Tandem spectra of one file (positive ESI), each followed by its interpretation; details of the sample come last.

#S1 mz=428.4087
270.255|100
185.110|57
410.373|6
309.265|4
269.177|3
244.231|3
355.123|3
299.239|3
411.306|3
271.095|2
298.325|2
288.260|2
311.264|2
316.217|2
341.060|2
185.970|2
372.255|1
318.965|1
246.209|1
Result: Best ion formula, uncertain: C26H54NO3+. This scan alone may not settle the call. Retention 33.8 min.

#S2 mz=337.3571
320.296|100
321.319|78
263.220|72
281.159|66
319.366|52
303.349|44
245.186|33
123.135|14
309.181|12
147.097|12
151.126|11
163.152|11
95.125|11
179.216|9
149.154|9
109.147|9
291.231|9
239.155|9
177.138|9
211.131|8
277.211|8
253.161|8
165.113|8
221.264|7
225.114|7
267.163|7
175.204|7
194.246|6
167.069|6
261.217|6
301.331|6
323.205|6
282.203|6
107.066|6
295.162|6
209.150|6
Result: Best ion formula, uncertain: C22H45N2+. Some main peaks are unassigned, so the spectrum may be mixed. Retention 34.1 min.

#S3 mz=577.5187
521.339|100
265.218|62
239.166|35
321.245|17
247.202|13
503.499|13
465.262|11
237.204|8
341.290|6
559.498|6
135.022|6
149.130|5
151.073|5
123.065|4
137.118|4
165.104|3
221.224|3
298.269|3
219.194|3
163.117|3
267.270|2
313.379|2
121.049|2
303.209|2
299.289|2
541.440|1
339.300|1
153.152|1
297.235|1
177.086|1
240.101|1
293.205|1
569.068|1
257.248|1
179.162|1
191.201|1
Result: Best ion formula, uncertain: C37H69O4+. Retention 34.1 min.

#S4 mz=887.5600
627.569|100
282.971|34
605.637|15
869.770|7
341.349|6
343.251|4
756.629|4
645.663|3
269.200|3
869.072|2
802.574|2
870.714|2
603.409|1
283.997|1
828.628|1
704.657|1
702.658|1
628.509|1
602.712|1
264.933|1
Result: Ion C45H85NaO13P+, likely [M+Na]+ of C45H85O13P; structure open. Likely class: Glycerophospholipids. This scan alone may not settle the call. Retention 34.1 min.

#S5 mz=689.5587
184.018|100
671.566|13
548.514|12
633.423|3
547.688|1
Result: Best ion formula, uncertain: C38H78N2O6P+. This scan alone may not settle the call. Retention 34.2 min.

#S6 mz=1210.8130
1007.624|100
1063.632|49
989.661|48
1045.770|41
839.376|26
951.627|23
913.564|20
841.629|19
845.714|19
969.574|18 [C46H78N10NaO11+]
1119.815|18
897.729|18
1175.765|17
895.437|16
1101.781|15
785.623|14
259.127|13 [C10H16N6NaO+]
899.662|13
783.381|12 [C38H56N4NaO12+]
745.355|11 [C36H51N5O12+•]
521.569|11
689.395|10
1025.648|9
844.651|8
683.611|7
801.548|7
731.529|7
857.271|6
1006.652|6
520.510|6
787.599|5
843.559|5
729.546|5
682.608|4
264.284|4
727.444|4
Result: Ion C61H109N11NaO12+, likely [M+Na]+ of C61H109N11O12; structure open. Retention 34.3 min.
Candidates for C61H109N11O12 [M+Na]+, with the chance of each: Cyclosporin B, CC=CCC(C)C(O)C1C(=O)NC(C)C(=O)N(C)CC(=O)N(C)C(CC(C)C)C(=O)NC(C(C)C)C(=O)N(C)C(CC(C)C)C(=O)NC(C)C(=O)NC(C)C(=O)N(C)C(CC(C)C)C(=O)N(C)C(CC(C)C)C(=O)N(C)C(C(C)C)C(=O)N1C, p=0.07; Cyclosporin E, CC=CCC(C)C(O)C1C(=O)NC(CC)C(=O)N(C)CC(=O)N(C)C(CC(C)C)C(=O)NC(C(C)C)C(=O)N(C)C(CC(C)C)C(=O)NC(C)C(=O)NC(C)C(=O)N(C)C(CC(C)C)C(=O)N(C)C(CC(C)C)C(=O)NC(C(C)C)C(=O)N1C, p=0.06; cyclosporin A metabolite M21, CC=CCC(C)C(O)C1C(=O)NC(CC)C(=O)N(C)CC(=O)NC(CC(C)C)C(=O)NC(C(C)C)C(=O)N(C)C(CC(C)C)C(=O)NC(C)C(=O)NC(C)C(=O)N(C)C(CC(C)C)C(=O)N(C)C(CC(C)C)C(=O)N(C)C(C(C)C)C(=O)N1C, p=0.04; other, p=0.83

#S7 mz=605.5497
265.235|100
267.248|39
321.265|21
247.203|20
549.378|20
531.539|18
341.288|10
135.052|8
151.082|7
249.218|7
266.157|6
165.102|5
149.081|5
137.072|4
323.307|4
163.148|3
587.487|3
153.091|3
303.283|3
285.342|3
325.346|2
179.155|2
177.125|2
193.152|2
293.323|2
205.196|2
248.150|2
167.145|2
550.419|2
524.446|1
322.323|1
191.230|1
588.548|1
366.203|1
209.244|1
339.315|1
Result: Best ion formula, uncertain: C39H73O4+. This scan alone may not settle the call. Some main peaks are unassigned, so the spectrum may be mixed. Retention 34.4 min.

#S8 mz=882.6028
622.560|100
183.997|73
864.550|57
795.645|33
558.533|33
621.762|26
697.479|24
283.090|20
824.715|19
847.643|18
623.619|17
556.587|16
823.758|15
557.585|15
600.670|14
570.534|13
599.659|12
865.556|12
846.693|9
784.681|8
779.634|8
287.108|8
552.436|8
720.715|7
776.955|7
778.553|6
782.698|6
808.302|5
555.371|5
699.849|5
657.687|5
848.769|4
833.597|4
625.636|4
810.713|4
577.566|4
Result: Best ion formula, uncertain: C52H85NO8P+. This scan alone may not settle the call. Retention 34.6 min.

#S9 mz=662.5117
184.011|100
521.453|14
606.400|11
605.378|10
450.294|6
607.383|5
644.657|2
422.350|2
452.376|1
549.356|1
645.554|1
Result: Best ion formula, uncertain: C36H73NO7P+. This scan alone may not settle the call. Some main peaks are unassigned, so the spectrum may be mixed. Retention 34.8 min.

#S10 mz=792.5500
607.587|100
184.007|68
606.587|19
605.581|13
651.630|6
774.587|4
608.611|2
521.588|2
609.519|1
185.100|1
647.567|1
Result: Best ion formula, uncertain: C45H79NO8P+. This scan alone may not settle the call. Retention 34.9 min.

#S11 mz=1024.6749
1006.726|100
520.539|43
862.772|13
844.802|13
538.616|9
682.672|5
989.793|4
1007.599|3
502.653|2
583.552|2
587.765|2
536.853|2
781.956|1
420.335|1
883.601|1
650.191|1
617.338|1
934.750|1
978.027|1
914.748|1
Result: Best ion formula, uncertain: C52H98NO18+. This scan alone may not settle the call. Some main peaks are unassigned, so the spectrum may be mixed. Retention 34.9 min.

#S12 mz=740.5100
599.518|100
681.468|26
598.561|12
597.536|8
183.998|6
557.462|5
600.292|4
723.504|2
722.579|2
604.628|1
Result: Best ion formula, uncertain: C41H73NO8P+. The selected precursor is its M+2 isotope peak. Retention 35.0 min.

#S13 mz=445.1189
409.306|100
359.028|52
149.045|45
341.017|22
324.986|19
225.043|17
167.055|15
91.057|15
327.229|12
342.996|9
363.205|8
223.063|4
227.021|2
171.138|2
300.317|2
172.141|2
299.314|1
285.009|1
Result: Likely siloxane background ion. Retention 35.0 min.

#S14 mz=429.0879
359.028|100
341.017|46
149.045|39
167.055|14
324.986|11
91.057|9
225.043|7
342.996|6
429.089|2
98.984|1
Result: Likely siloxane background ion. Retention 35.1 min.

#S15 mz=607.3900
495.265|100 [C30H40O4P+]
551.328|32 [C34H48O4P+]
439.203|15 [C26H32O4P+]
95.086|4 [C7H11+]
607.392|4 [precursor]
109.101|3
97.101|3
121.101|2
111.117|1
135.117|1
123.117|1
Result: Ion C38H56O4P+, likely [M+H]+ of C38H55O4P; structure open. Retention 35.1 min.
Candidates for C38H55O4P [M+H]+, with the chance of each: CC(C)(C)c1ccc(OP(=O)(Oc2ccc(C(C)(C)C)cc2C(C)(C)C)Oc2ccc(C(C)(C)C)cc2C(C)(C)C)cc1 (in silico), p=0.16; (2-tert-butylphenyl) bis(2,4-ditert-butylphenyl) phosphate, CC(C)(C)c1ccc(OP(=O)(Oc2ccccc2C(C)(C)C)Oc2ccc(C(C)(C)C)cc2C(C)(C)C)c(C(C)(C)C)c1, p=0.04; other, p=0.80

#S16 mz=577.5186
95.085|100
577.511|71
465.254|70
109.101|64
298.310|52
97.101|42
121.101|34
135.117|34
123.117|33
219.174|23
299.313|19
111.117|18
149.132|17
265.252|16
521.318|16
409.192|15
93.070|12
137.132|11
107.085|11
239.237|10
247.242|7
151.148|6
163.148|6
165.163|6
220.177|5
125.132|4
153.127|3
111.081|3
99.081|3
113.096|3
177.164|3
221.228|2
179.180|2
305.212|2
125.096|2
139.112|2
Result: By mass alone: 165.163 C12H21+, 163.148 C12H19+, 151.148 C11H19+, 149.132 C11H17+, 137.132 C10H17+, 135.117 C10H15+, 123.117 C9H15+, 121.101 C9H13+, 111.117 C8H15+, 109.101 C8H13+, 107.085 C8H11+, 97.101 C7H13+, 95.085 C7H11+, 93.070 C7H9+. Retention 35.2 min.

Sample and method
Organism or sample type: Homo sapiens
MS platform: LTQ Orbitrap Velos
Preparation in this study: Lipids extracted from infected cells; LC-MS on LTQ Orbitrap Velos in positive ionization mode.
Dose: MOI 5
Treatment: icSARS-CoV infection
Time: 72 h post-infection
Material: cells
Strain: 2B4
Method: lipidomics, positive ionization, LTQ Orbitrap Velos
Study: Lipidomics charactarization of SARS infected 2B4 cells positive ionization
Keywords: proteomics
